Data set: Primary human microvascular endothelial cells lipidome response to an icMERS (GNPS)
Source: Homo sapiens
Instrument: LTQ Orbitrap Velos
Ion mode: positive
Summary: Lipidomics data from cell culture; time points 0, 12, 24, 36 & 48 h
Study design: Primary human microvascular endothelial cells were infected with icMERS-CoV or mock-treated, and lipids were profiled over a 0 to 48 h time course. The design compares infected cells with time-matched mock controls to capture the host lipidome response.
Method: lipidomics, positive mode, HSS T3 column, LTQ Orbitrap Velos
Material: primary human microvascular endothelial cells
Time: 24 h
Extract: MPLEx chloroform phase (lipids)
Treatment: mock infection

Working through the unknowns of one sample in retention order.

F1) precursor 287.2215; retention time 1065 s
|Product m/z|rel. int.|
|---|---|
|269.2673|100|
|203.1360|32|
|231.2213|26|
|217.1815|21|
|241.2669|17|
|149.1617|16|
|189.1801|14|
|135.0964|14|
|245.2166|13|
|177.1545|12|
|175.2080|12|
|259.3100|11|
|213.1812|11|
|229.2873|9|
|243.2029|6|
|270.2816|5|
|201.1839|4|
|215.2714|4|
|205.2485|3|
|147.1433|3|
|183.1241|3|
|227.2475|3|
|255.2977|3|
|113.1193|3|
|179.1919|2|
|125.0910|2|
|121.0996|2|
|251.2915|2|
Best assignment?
Tentative composition C16H31O4+. Much of the strong signal is not assigned to this ion.

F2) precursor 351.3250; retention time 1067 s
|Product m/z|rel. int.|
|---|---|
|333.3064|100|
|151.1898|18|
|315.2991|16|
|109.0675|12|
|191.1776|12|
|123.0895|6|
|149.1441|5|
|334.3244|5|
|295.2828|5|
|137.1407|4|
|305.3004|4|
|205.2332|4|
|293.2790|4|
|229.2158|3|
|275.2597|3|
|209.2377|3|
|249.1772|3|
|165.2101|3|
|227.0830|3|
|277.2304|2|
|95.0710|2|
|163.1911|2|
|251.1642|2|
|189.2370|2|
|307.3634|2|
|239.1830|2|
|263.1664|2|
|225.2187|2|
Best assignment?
Tentative composition C23H43O2+. A better scan would help confirm this. Much of the strong signal is not assigned to this ion.

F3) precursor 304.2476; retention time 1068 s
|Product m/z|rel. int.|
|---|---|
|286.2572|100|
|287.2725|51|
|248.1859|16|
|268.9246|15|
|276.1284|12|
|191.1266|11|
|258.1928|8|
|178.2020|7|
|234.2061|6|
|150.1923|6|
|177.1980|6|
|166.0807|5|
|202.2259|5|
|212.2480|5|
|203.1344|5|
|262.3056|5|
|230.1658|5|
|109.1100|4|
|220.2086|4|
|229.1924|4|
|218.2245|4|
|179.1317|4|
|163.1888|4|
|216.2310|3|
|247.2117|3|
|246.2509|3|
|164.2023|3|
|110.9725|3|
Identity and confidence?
Tentative composition C16H34NO4+. A better scan would help confirm this. Much of the strong signal is not assigned to this ion.

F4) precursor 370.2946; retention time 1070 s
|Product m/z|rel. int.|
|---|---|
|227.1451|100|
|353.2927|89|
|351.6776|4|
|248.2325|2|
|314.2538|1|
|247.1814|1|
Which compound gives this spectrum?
Tentative composition C21H40NO4+. Much of the strong signal is not assigned to this ion.

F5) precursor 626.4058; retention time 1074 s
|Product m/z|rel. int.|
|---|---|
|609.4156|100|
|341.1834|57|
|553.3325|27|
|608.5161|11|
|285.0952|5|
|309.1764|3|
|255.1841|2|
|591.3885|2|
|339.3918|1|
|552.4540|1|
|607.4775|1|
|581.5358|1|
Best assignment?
Composition C37H56NO7+; not identified further. A better scan would help confirm this. Much of the strong signal is not assigned to this ion.

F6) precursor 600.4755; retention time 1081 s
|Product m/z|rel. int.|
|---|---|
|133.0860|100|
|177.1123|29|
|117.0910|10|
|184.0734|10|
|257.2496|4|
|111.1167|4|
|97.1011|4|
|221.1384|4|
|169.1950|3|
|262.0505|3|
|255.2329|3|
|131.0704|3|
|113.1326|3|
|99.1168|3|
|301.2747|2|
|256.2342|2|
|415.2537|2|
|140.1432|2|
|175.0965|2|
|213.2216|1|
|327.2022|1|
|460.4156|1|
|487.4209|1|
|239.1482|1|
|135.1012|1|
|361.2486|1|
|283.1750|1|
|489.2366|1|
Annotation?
By mass alone: 133.0860 C6H13O3+, 117.0910 C6H13O2+. Often a marker: 133.0860 (polyethylene glycol unit); isomers are possible. Candidate ion formulas, none certain: C34H67NO5P+ (score 0.08, explains 86%).

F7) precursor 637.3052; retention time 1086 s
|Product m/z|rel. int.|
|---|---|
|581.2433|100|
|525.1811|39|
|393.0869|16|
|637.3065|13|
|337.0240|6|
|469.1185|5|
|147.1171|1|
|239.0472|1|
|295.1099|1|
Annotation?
Neutral losses: C4H8 to 581.2433. Candidate ion formulas, none certain: C29H49O15+ (score 0.74, explains 92%). If right, neutral C29H48O15, [M+H]+. Assuming C29H49O15+: fragment formulas: 581.2433 C25H41O15+, 525.1811 C21H33O15+, 469.1185 C17H25O15+, 393.0869 C11H21O15+, 337.0240 C7H13O15+.

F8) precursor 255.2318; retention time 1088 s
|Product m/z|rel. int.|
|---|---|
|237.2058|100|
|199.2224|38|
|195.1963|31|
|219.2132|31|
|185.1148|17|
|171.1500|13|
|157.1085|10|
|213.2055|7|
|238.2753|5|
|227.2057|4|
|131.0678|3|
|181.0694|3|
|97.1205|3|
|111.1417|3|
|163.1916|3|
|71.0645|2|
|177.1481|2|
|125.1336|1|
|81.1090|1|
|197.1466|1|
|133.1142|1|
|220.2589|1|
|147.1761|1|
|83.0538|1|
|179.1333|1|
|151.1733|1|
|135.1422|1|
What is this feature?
Tentative composition C16H31O2+. A better scan would help confirm this. Much of the strong signal is not assigned to this ion.

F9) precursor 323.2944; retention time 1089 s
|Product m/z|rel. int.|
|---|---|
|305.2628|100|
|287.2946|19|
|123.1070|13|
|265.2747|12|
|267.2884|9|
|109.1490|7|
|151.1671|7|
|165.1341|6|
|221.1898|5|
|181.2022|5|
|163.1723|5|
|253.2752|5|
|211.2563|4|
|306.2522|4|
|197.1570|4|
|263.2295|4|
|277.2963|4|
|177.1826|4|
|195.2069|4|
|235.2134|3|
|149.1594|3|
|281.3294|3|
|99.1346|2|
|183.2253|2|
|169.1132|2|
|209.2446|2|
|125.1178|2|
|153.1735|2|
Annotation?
Composition C21H39O2+; not identified further. A better scan would help confirm this. Much of the strong signal is not assigned to this ion.

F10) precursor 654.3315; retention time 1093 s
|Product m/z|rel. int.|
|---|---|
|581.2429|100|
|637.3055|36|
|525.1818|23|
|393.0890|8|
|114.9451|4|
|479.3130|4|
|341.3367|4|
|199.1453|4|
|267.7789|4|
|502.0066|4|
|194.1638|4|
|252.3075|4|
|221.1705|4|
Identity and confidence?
Tentative composition C33H54NO8P2+.
Assigned peaks: 525.1818 C25H35O8P2+; 581.2429 C29H43O8P2+ (C4H11N lost); 637.3055 C33H51O8P2+ (NH3 lost)
Ranked candidates for C33H50O8P2 [M+NH4]+: CC(C)(C)c1ccc(OP2(=O)OCC3(CO2)COP(=O)(Oc2ccc(C(C)(C)C)cc2C(C)(C)C)OC3)c(C(C)(C)C)c1, p=33%; not listed, p=67%

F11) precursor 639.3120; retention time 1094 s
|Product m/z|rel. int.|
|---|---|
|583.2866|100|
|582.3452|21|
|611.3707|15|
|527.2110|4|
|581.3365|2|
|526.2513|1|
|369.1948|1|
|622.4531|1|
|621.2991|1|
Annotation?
Candidate ion formulas, none certain: C31H47N2O12+ (score 0.31, explains 55%).

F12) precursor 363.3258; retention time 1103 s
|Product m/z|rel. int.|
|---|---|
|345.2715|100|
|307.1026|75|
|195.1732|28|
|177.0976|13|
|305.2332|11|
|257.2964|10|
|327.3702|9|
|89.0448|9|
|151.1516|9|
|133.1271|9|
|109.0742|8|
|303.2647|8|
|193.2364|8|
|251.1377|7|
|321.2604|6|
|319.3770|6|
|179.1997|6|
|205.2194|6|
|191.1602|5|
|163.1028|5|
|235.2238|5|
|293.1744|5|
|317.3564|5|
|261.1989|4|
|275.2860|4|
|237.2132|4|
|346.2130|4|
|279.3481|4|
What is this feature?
Tentative composition C24H43O2+. A better scan would help confirm this. Much of the strong signal is not assigned to this ion.

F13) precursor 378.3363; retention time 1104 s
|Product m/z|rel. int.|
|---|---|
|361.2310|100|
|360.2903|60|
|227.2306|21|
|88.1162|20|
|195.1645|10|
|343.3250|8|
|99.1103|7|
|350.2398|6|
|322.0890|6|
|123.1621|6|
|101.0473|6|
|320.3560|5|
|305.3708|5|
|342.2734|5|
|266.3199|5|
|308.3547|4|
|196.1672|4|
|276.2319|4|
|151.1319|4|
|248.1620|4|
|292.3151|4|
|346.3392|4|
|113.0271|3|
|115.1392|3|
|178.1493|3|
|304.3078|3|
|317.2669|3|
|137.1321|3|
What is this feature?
Tentative composition C24H44NO2+. Much of the strong signal is not assigned to this ion.

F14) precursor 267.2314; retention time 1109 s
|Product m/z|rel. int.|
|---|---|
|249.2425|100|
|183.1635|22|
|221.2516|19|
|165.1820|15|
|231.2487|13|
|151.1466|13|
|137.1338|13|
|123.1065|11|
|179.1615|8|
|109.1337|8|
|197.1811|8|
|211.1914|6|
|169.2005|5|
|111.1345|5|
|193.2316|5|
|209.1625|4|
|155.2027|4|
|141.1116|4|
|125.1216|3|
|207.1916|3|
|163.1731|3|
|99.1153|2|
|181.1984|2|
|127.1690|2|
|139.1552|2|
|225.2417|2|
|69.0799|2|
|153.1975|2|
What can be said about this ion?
Composition C17H31O2+; not identified further. A better scan would help confirm this. Much of the strong signal is not assigned to this ion.

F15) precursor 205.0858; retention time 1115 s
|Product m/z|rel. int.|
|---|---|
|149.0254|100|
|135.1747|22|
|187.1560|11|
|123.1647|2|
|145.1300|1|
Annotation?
Ion C12H13O3+, likely [M+H]+ of C12H12O3; structure open. Much of the strong signal is not assigned to this ion.

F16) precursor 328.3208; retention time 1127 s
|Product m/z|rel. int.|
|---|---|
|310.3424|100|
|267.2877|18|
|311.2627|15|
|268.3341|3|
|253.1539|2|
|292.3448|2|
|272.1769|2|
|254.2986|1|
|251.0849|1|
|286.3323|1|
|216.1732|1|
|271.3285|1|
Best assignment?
Composition C20H42NO2+; not identified further. Much of the strong signal is not assigned to this ion.

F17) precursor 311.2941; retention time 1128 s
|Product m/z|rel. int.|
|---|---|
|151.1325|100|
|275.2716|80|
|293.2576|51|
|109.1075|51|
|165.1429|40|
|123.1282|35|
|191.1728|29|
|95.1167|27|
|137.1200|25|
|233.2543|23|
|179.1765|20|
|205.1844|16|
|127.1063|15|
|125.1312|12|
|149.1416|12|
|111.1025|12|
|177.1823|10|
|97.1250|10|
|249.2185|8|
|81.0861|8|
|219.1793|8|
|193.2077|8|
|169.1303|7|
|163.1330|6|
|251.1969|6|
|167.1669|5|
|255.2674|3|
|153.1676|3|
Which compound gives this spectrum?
Composition C20H39O2+; not identified further. A better scan would help confirm this. Much of the strong signal is not assigned to this ion.

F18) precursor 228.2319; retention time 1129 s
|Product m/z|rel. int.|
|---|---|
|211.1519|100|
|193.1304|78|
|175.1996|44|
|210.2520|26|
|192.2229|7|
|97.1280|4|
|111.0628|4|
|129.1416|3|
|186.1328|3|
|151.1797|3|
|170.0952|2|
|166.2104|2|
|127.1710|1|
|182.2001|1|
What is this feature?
Tentative composition C14H30NO+. A better scan would help confirm this. Much of the strong signal is not assigned to this ion.

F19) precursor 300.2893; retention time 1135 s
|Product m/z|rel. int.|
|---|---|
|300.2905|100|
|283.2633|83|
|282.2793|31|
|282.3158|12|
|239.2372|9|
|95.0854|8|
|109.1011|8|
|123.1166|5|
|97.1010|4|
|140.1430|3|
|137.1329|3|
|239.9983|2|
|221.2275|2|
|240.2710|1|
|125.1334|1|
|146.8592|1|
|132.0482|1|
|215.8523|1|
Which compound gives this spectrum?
[M+H]+ of C18H37NO2; a weak lead is Palmitoylethanolamide, CCCCCCCCCCCCCCCC(=O)NCCO or something close to it. Likely class: Organonitrogen compounds.
Assigned peaks: 95.0854 C7H11+; 97.1010 C7H13+; 109.1011 C8H13+; 123.1166 C9H15+; 239.2372 C16H31O+ (C2H7NO lost); 282.2793 C18H36NO+ (H2O lost); 283.2633 C18H35O2+ (NH3 lost); 300.2905 C18H38NO2+ precursor
Ranked candidates for C18H37NO2 [M+H]+: Palmitoylethanolamide, CCCCCCCCCCCCCCCC(=O)NCCO, p=59%; 2-aminoethyl hexadecanoate, CCCCCCCCCCCCCCCC(=O)OCCN, p=3%; not listed, p=38%
